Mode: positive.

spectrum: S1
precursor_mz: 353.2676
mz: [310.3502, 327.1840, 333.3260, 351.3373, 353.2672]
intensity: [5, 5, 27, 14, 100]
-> Ion formula probably C21H37O4+. A better scan would help confirm this. Eluted at 7.1 min.

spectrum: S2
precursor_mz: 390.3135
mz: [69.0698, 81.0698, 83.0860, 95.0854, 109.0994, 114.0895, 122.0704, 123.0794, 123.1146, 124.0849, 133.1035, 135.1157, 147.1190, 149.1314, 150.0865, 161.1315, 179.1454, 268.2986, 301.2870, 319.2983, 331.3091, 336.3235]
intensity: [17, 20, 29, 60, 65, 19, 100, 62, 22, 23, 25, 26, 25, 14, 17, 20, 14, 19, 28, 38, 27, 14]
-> Small ions: 161.1315 C12H17+, 149.1314 C11H17+, 135.1157 C10H15+, 122.0704 C6H8N3+, 95.0854 C7H11+, 81.0698 C6H9+, 69.0698 C5H9+. Eluted at 7.9 min.

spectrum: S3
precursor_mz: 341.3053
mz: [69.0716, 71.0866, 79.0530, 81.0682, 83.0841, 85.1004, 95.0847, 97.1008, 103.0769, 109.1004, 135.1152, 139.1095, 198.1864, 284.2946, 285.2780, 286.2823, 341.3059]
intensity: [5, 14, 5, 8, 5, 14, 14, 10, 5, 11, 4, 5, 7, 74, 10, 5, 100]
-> Small ions: 109.1004 C8H13+, 97.1008 C7H13+, 95.0847 C7H11+, 85.1004 C6H13+. Eluted at 8.5 min.

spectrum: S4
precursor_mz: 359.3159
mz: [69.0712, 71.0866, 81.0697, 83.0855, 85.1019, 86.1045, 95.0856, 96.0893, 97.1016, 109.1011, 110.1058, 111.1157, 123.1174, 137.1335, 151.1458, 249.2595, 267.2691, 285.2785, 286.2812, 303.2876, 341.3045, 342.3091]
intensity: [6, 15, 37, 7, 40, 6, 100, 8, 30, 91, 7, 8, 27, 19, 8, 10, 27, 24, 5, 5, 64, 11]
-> Likely the lipid MG 18:0 (C21H42O4, [M+H]+). Eluted at 8.7 min.
Peaks:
- 81.0697 C6H9+
- 83.0855 C6H11+
- 85.1019 C6H13+
- 95.0856 C7H11+
- 97.1016 C7H13+
- 109.1011 C8H13+
- 111.1157 C8H15+
- 123.1174 C9H15+
- 285.2785 C18H37O2+ loss of C3H6O2
- 303.2876 C18H39O3+ loss of C3H4O
- 341.3045 C21H41O3+ loss of H2O

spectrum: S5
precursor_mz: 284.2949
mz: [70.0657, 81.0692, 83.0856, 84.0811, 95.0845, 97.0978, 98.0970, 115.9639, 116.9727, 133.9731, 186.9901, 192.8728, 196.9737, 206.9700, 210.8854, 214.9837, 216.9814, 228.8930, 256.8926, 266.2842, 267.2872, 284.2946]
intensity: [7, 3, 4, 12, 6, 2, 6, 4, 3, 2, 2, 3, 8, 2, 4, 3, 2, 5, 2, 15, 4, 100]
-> C18H38NO+; most likely C18H37NO as [M+H]+. No structure assigned. Eluted at 9.3 min.

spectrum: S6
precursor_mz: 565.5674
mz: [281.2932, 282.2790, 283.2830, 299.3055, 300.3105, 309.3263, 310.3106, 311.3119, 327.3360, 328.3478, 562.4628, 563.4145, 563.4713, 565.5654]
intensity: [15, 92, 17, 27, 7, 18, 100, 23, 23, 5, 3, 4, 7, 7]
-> [M+H]+ of C36H72N2O2; probably N-[2-(hexadecanoylamino)ethyl]octadecanamide, CCCCCCCCCCCCCCCCCC(=O)NCCNC(=O)CCCCCCCCCCCCCCC or a near isomer. Eluted at 9.5 min.
Peaks:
- 281.2932 C18H37N2+
- 282.2790 C18H36NO+
- 299.3055 C18H39N2O+
- 309.3263 C20H41N2+
- 310.3106 C20H40NO+
- 327.3360 C20H43N2O+
- 565.5654 precursor
Structure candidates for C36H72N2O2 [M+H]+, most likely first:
- 0.73 N-[2-(hexadecanoylamino)ethyl]octadecanamide, CCCCCCCCCCCCCCCCCC(=O)NCCNC(=O)CCCCCCCCCCCCCCC
- 0.27 not listed

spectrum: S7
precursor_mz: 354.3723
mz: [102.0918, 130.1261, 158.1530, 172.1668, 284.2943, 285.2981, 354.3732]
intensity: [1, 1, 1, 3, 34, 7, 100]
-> C23H48NO+; most likely C23H47NO as [M+H]+. No structure assigned. Class: Fatty Acyls. Eluted at 9.6 min.
Peaks:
- 284.2943 C18H38NO+ loss of C5H10
- 354.3732 precursor
Structure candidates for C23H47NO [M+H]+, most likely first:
- 0.30 amylamine-C18:0, CCCCCCCCCCCCCCCCCC(=O)NCCCCC
- 0.14 N-(3-methylbutyl)octadecanamide, CCCCCCCCCCCCCCCCCC(=O)NCCC(C)C
- 0.05 CCCCCNC(=O)CCCCCCCCCCCCCCC(C)C (in silico)
- 0.04 CCCCCCCCCCCCCCCCCC(=O)NCC(C)CC (in silico)
- 0.47 not listed

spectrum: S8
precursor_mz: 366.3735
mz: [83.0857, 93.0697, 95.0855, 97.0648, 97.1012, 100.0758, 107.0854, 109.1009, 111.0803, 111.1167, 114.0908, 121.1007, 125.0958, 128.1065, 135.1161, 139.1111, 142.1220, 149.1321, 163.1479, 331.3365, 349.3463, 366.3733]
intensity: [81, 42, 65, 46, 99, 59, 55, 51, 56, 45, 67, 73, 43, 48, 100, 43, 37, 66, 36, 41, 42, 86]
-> A weak lead: FA 24:1 amide, C24H47NO, [M+H]+. Eluted at 9.8 min.
Peaks:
- 83.0857 C6H11+
- 93.0697 C7H9+
- 95.0855 C7H11+
- 97.0648 C6H9O+
- 97.1012 C7H13+
- 100.0758 C5H10NO+
- 107.0854 C8H11+
- 109.1009 C8H13+
- 111.0803 C7H11O+
- 111.1167 C8H15+
- 114.0908 C6H12NO+
- 121.1007 C9H13+
- 125.0958 C8H13O+
- 128.1065 C7H14NO+
- 135.1161 C10H15+
- 139.1111 C9H15O+
- 142.1220 C8H16NO+
- 149.1321 C11H17+
- 163.1479 C12H19+
- 349.3463 C24H45O+ loss of NH3
- 366.3733 precursor

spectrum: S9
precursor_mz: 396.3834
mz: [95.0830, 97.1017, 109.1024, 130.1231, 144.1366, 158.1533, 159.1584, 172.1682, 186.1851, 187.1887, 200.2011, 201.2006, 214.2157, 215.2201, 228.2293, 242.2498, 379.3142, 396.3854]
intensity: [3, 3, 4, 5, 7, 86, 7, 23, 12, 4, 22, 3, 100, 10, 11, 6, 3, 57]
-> Tentative formulas, best first: C25H50NO2+ (54% of fragment height). The first would be C25H49NO2 as [M+H]+. If C25H50NO2+: peaks explained: 214.2157 C13H28NO+, 200.2011 C12H26NO+, 186.1851 C11H24NO+, 172.1682 C10H22NO+, 158.1533 C9H20NO+, 130.1231 C7H16NO+. Eluted at 9.8 min.

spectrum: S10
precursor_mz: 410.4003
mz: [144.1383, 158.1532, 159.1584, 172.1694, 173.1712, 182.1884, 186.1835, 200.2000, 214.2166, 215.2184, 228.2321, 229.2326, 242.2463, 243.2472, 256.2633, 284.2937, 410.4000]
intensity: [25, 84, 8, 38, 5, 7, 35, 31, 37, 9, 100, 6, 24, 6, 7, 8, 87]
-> Ion formula probably C26H52NO2+. Eluted at 10.1 min.
Peaks:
- 144.1383 C8H18NO+
- 158.1532 C9H20NO+
- 172.1694 C10H22NO+
- 200.2000 C12H26NO+
- 214.2166 C13H28NO+
- 228.2321 C14H30NO+
- 242.2463 C15H32NO+
- 256.2633 C16H34NO+
- 284.2937 C18H38NO+
- 410.4000 precursor

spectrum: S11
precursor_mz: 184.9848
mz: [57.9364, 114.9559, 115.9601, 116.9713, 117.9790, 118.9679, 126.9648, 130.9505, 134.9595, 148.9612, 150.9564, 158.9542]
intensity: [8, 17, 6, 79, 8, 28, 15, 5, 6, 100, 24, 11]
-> Reads as inorganic or metal-containing ion. Eluted at 10.5 min.

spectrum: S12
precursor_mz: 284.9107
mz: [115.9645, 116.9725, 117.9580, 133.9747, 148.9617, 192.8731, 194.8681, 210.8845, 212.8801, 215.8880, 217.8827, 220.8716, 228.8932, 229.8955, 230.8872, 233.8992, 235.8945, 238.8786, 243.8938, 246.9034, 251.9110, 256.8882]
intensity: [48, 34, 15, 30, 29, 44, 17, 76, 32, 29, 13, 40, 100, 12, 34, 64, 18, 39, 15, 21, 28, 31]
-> Reads as inorganic or metal-containing ion. Eluted at 10.6 min.

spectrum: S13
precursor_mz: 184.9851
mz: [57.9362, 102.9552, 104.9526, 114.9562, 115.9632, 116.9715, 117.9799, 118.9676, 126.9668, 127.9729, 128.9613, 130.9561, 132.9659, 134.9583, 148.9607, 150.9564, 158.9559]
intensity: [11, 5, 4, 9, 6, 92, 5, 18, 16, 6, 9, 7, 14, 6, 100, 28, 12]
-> Reads as inorganic or metal-containing ion. Eluted at 10.8 min.

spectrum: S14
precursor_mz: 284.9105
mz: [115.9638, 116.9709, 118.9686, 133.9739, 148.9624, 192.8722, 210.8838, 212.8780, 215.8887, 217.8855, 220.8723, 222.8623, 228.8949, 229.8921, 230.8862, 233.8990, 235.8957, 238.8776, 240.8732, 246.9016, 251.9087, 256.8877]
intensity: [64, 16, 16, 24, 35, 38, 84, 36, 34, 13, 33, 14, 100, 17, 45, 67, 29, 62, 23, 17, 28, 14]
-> Reads as inorganic or metal-containing ion. Eluted at 11.2 min.

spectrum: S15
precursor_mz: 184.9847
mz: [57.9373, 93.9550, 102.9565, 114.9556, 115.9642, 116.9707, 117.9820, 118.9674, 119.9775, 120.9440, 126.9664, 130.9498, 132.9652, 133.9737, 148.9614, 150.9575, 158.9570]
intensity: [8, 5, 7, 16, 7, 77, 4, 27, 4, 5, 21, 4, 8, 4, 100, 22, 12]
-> Reads as inorganic or metal-containing ion. Eluted at 11.3 min.

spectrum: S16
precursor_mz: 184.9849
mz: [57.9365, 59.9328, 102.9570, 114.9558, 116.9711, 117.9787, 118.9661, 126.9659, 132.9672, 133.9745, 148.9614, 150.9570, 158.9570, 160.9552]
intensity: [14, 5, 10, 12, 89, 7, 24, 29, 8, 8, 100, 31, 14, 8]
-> Reads as inorganic or metal-containing ion. Eluted at 11.8 min.

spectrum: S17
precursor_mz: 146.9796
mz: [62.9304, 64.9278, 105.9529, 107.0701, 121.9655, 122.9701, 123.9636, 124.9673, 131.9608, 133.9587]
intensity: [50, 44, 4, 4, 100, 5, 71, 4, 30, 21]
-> Reads as inorganic or metal-containing ion. Eluted at 12.1 min.

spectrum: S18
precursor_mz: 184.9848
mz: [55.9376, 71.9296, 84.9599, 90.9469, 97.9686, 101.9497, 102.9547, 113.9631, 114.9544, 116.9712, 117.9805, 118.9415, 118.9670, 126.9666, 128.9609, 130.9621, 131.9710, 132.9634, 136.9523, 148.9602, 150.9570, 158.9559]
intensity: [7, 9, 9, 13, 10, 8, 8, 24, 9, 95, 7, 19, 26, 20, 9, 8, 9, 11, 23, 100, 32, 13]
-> Reads as inorganic or metal-containing ion. Eluted at 12.2 min.

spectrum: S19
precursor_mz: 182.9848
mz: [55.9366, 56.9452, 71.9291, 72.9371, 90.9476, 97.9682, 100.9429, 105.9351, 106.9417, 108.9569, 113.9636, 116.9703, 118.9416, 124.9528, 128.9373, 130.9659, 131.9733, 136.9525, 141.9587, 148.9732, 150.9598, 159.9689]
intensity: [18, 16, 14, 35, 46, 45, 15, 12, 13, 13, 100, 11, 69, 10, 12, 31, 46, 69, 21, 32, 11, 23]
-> Reads as inorganic or metal-containing ion. Eluted at 12.4 min.

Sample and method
Organism or sample type: Mus musculus
Acquired on: impact
Sample: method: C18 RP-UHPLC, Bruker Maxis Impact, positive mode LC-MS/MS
Keywords: GNPS, Metabolomics, mus musculus
